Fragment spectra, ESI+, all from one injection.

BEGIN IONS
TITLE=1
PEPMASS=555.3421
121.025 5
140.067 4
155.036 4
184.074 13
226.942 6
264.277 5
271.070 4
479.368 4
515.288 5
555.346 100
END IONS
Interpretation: Tentative composition C26H53NO9P+. The selected precursor is its M+1 isotope peak. RT 7.0 min.

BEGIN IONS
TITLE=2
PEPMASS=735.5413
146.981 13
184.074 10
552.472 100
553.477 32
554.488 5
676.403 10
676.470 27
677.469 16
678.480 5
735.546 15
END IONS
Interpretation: Likely formula C40H77N2O6P ([M+Na]+, ion C40H77N2NaO6P+). RT 8.2 min.
Fragment ions: 676.470: C37H68NNaO6P+ (loss of C3H9N); 678.480: C37H70NNaO6P+ (loss of C3H7N); 735.546: C40H77N2NaO6P+ precursor

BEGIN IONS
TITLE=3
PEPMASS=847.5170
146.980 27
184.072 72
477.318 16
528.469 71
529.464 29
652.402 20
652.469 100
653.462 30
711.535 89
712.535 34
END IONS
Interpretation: Tentative composition C44H77N2NaO10P+. This ion alone may not settle the call. RT 8.2 min.
Fragment ions: 146.980: C4N2NaO3+

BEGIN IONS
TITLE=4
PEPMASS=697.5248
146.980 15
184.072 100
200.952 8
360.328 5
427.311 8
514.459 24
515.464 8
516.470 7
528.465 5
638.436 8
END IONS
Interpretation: Likely formula C39H73N2O6P ([M+H]+, ion C39H74N2O6P+). Likely class: Sphingolipids. RT 8.5 min.
Fragment ions: 184.072: C5H15NO4P+; 360.328: C24H42NO+; 427.311: C23H44N2O3P+; 514.459: C34H60NO2+ (loss of C5H14NO4P)

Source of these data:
Source given for the study: animalia
Acquired on: maXis
Preparation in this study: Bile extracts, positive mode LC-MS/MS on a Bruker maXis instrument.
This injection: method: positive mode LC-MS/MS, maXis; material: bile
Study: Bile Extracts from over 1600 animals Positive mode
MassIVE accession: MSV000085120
